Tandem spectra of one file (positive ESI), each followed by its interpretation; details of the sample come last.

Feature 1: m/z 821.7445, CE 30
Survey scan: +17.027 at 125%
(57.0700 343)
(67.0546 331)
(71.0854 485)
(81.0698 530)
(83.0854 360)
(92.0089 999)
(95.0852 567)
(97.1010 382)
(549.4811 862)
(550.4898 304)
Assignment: Low-mass fragments fit 97.1010 C7H13+, 95.0852 C7H11+, 83.0854 C6H11+, 81.0698 C6H9+, 71.0854 C5H11+, 67.0546 C5H7+, 57.0700 C4H9+. Retention 25.6 min.

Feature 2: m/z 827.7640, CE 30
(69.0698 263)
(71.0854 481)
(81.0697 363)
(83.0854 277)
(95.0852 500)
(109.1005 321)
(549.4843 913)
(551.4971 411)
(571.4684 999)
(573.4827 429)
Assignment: Low-mass fragments fit 109.1005 C8H13+, 95.0852 C7H11+, 83.0854 C6H11+, 81.0697 C6H9+, 71.0854 C5H11+, 69.0698 C5H9+. The spectrum may be mixed. Retention 25.6 min.

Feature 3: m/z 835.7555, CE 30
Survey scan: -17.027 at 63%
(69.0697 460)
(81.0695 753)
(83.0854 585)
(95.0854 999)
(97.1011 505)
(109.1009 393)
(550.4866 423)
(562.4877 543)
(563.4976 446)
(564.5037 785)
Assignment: Ion formula probably C52H100NO6+. Retention 25.6 min.

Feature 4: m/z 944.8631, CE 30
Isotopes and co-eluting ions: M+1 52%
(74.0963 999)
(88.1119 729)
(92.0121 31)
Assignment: Ion formula probably C60H114NO6+. Confidence 0.83. Retention 25.7 min.

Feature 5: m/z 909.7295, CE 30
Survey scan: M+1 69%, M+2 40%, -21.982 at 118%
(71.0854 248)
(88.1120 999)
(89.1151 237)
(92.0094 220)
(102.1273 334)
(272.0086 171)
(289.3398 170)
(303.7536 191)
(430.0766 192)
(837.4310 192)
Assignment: Ion formula probably C56H102KO6+. This ion alone may not settle the call. Some main peaks are unassigned, so the spectrum may be mixed. Retention 25.7 min.

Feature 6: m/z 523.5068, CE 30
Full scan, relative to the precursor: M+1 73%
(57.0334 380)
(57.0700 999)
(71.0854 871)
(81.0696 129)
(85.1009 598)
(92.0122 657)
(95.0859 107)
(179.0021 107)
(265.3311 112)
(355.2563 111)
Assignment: Ion formula probably C34H67O3+. Confidence 0.62. Retention 25.9 min.
Peaks:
- m/z 57.0334 C3H5O+
- m/z 57.0700 C4H9+
- m/z 71.0854 C5H11+
- m/z 81.0696 C6H9+
- m/z 85.1009 C6H13+
- m/z 95.0859 C7H11+

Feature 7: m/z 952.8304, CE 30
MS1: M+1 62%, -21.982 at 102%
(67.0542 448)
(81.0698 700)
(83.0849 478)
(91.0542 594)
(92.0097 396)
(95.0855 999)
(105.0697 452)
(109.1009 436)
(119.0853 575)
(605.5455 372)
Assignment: Ion formula probably C61H110NO6+. Retention 26.0 min.
Peaks:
- m/z 67.0542 C5H7+
- m/z 81.0698 C6H9+
- m/z 83.0849 C6H11+
- m/z 91.0542 C7H7+
- m/z 95.0855 C7H11+
- m/z 105.0697 C8H9+
- m/z 109.1009 C8H13+
- m/z 119.0853 C9H11+

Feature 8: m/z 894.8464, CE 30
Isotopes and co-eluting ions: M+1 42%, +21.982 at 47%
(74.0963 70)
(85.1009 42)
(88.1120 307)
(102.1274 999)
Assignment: Ion formula probably C56H112NO6+. Confidence 0.78. Retention 26.1 min.
Peaks:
- m/z 85.1009 C6H13+

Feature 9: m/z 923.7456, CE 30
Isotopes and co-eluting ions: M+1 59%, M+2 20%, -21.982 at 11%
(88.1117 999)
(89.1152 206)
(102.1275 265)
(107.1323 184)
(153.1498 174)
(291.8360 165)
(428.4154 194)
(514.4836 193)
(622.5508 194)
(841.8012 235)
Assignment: Composition C57H104KO6+; not identified further. This ion alone may not settle the call. Some main peaks are unassigned, so the spectrum may be mixed. Retention 26.1 min.

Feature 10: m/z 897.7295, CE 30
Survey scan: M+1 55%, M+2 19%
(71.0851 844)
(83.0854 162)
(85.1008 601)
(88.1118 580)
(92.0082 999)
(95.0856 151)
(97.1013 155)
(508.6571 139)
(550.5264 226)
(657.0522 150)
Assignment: Composition C55H102KO6+; not identified further. This ion alone may not settle the call. Retention 26.1 min.

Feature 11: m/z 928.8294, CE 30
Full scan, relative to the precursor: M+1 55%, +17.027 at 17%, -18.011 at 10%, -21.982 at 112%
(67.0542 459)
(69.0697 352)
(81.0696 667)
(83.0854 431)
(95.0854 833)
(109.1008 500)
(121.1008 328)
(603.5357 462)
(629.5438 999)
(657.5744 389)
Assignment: Composition C59H110NO6+; not identified further. Class: Glycerolipids. Confidence 1.00. Retention 26.2 min.
Peaks:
- m/z 67.0542 C5H7+
- m/z 69.0697 C5H9+
- m/z 81.0696 C6H9+
- m/z 83.0854 C6H11+
- m/z 95.0854 C7H11+
- m/z 109.1008 C8H13+
- m/z 121.1008 C9H13+

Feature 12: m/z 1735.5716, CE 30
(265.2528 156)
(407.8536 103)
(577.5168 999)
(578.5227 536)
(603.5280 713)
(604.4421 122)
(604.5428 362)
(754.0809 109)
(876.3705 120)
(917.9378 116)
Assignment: Ion formula probably C110H208NO12+. This ion alone may not settle the call. Some main peaks are unassigned, so the spectrum may be mixed. Retention 26.2 min.

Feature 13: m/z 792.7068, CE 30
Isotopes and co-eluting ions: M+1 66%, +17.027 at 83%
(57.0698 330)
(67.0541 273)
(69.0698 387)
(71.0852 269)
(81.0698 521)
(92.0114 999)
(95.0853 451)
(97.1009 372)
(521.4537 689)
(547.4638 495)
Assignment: Composition C49H94NO6+; not identified further. Class: Glycerolipids. Confidence 0.98. Retention 26.2 min.
Peaks:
- m/z 57.0698 C4H9+
- m/z 67.0541 C5H7+
- m/z 69.0698 C5H9+
- m/z 71.0852 C5H11+
- m/z 81.0698 C6H9+
- m/z 95.0853 C7H11+
- m/z 97.1009 C7H13+
- m/z 521.4537 C33H61O4+

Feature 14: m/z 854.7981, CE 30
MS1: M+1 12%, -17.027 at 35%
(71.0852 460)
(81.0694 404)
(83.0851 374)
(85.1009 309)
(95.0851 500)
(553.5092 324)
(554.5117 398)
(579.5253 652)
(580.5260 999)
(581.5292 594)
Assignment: Low-mass fragments fit 95.0851 C7H11+, 85.1009 C6H13+, 83.0851 C6H11+, 81.0694 C6H9+, 71.0852 C5H11+. Retention 26.2 min.

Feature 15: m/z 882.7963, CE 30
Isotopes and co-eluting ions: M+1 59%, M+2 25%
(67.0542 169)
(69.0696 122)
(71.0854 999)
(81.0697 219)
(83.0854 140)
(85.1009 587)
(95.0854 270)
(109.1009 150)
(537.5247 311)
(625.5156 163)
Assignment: Low-mass fragments fit 109.1009 C8H13+, 95.0854 C7H11+, 85.1009 C6H13+, 83.0854 C6H11+, 81.0697 C6H9+, 71.0854 C5H11+, 69.0696 C5H9+, 67.0542 C5H7+. Retention 26.2 min.

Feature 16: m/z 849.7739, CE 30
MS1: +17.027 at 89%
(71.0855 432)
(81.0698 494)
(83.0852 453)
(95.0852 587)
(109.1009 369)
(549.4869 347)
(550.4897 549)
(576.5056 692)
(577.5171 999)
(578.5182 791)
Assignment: Ion formula probably C53H102NO6+. Retention 26.2 min.

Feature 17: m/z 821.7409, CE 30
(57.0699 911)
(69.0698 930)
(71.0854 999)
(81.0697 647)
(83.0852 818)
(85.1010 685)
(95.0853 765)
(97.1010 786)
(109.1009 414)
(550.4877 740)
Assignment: Ion formula probably C51H98NO6+. The spectrum may be mixed. Retention 26.3 min.

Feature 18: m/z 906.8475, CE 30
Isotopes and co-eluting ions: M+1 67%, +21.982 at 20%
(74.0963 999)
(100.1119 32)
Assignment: Ion formula probably C57H112NO6+. Confidence 0.84. Retention 26.3 min.

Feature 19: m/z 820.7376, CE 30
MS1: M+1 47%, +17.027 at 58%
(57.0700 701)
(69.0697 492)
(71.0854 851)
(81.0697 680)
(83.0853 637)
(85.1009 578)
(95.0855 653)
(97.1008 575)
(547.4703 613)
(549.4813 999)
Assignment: Composition C51H98NO6+; not identified further. Confidence 0.99. Retention 26.4 min.
Peaks:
- m/z 57.0700 C4H9+
- m/z 69.0697 C5H9+
- m/z 71.0854 C5H11+
- m/z 81.0697 C6H9+
- m/z 83.0853 C6H11+
- m/z 85.1009 C6H13+
- m/z 95.0855 C7H11+
- m/z 97.1008 C7H13+
- m/z 547.4703 C35H63O4+

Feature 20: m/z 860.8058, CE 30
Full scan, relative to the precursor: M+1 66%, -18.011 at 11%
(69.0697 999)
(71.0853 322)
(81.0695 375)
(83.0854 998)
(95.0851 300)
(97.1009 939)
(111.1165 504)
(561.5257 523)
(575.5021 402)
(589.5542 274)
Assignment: Likely formula C55H102O5 ([M+NH4]+, ion C55H106NO5+). Confidence 0.77. Retention 26.5 min.
Peaks:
- m/z 69.0697 C5H9+
- m/z 71.0853 C5H11+
- m/z 81.0695 C6H9+
- m/z 83.0854 C6H11+
- m/z 95.0851 C7H11+
- m/z 97.1009 C7H13+
- m/z 111.1165 C8H15+
- m/z 575.5021 C37H67O4+
- m/z 589.5542 C39H73O3+

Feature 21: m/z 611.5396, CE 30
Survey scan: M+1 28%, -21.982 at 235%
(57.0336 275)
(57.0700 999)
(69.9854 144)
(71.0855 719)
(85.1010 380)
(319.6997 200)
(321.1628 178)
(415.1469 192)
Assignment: Low-mass fragments fit 85.1010 C6H13+, 71.0855 C5H11+, 57.0700 C4H9+, 57.0336 C3H5O+. Retention 26.6 min.

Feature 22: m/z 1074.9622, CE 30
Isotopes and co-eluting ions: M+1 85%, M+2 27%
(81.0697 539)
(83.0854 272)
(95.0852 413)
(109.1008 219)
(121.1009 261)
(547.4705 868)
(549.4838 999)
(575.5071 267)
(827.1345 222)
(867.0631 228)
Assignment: Low-mass fragments fit 121.1009 C9H13+, 109.1008 C8H13+, 95.0852 C7H11+, 83.0854 C6H11+, 81.0697 C6H9+. Retention 26.9 min.

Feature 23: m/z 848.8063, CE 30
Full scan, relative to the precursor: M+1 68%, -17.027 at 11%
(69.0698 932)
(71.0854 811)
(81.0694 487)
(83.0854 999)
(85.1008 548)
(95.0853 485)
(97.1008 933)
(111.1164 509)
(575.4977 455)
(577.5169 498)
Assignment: Ion formula probably C54H106NO5+. This ion alone may not settle the call. Confidence 0.81. Retention 27.0 min.
Peaks:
- m/z 69.0698 C5H9+
- m/z 71.0854 C5H11+
- m/z 81.0694 C6H9+
- m/z 83.0854 C6H11+
- m/z 85.1008 C6H13+
- m/z 95.0853 C7H11+
- m/z 97.1008 C7H13+
- m/z 111.1164 C8H15+
- m/z 577.5169 C37H69O4+

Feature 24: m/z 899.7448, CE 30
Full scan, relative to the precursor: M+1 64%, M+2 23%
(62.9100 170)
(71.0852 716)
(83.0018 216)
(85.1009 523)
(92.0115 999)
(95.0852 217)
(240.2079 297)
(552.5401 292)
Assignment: Composition C55H104KO6+; not identified further. This ion alone may not settle the call. Confidence 0.95. Retention 27.0 min.
Peaks:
- m/z 71.0852 C5H11+
- m/z 85.1009 C6H13+
- m/z 95.0852 C7H11+

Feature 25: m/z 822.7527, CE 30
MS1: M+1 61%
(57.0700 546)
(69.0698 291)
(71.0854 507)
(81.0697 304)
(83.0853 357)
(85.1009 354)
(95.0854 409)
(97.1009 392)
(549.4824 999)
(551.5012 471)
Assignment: Composition C51H100NO6+; not identified further. Class: Glycerolipids. Confidence 1.00. Retention 27.0 min.
Peaks:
- m/z 57.0700 C4H9+
- m/z 69.0698 C5H9+
- m/z 71.0854 C5H11+
- m/z 81.0697 C6H9+
- m/z 83.0853 C6H11+
- m/z 85.1009 C6H13+
- m/z 95.0854 C7H11+
- m/z 97.1009 C7H13+
- m/z 551.5012 C35H67O4+

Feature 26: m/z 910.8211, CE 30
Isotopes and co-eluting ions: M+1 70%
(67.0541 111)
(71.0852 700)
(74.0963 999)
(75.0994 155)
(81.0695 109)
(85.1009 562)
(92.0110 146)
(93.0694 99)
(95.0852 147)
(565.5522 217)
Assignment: Ion formula probably C59H108NO5+. This spectrum alone may not be enough to confirm it. Confidence 0.63. Retention 27.1 min.
Peaks:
- m/z 67.0541 C5H7+
- m/z 71.0852 C5H11+
- m/z 81.0695 C6H9+
- m/z 85.1009 C6H13+
- m/z 93.0694 C7H9+
- m/z 95.0852 C7H11+
- m/z 565.5522 C37H73O3+

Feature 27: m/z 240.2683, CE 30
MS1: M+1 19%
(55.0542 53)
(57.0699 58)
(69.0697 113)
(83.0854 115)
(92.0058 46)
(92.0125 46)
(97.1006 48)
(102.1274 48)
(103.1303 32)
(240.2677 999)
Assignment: Likely formula C16H33N ([M+H]+, ion C16H34N+). Confidence 0.87. Retention 27.2 min.
Peaks:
- m/z 55.0542 C4H7+
- m/z 57.0699 C4H9+
- m/z 69.0697 C5H9+
- m/z 83.0854 C6H11+
- m/z 97.1006 C7H13+
- m/z 102.1274 C6H16N+
- m/z 240.2677 C16H34N+ precursor
Ranked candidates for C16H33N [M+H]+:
- 2-decyl-6-methylpiperidine, CCCCCCCCCCC1CCCC(C)N1, p=24%
- hexadec-7-en-1-amine, CCCCCCCCC=CCCCCCCN, p=9%
- not listed, p=67%

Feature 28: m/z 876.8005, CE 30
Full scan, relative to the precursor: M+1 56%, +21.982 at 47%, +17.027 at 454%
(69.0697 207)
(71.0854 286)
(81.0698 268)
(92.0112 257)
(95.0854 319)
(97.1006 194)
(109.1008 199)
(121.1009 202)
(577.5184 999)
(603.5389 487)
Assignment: Ion formula probably C55H106NO6+. Retention 27.4 min.
Peaks:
- m/z 69.0697 C5H9+
- m/z 71.0854 C5H11+
- m/z 81.0698 C6H9+
- m/z 95.0854 C7H11+
- m/z 97.1006 C7H13+
- m/z 109.1008 C8H13+
- m/z 121.1009 C9H13+
- m/z 577.5184 C37H69O4+

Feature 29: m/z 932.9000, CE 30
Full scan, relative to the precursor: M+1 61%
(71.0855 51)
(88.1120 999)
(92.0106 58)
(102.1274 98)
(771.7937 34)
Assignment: Low-mass fragments fit 102.1274 C6H16N+, 88.1120 C5H14N+, 71.0855 C5H11+. Retention 27.4 min.

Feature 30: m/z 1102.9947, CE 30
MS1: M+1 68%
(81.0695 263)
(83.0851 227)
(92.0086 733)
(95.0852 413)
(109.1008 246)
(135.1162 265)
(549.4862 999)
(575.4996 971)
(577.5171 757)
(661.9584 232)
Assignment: Low-mass fragments fit 135.1162 C10H15+, 109.1008 C8H13+, 95.0852 C7H11+, 83.0851 C6H11+, 81.0695 C6H9+. Retention 27.5 min.

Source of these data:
Sample origin: Mus musculus
Mass spectrometer: Thermo Q Exactive Orbitrap
Time: 96 h
Dose: 100 uM
Strain: 3T3-L1
Material: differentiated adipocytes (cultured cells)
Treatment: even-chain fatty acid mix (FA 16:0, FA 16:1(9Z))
Genotype: wild type
Data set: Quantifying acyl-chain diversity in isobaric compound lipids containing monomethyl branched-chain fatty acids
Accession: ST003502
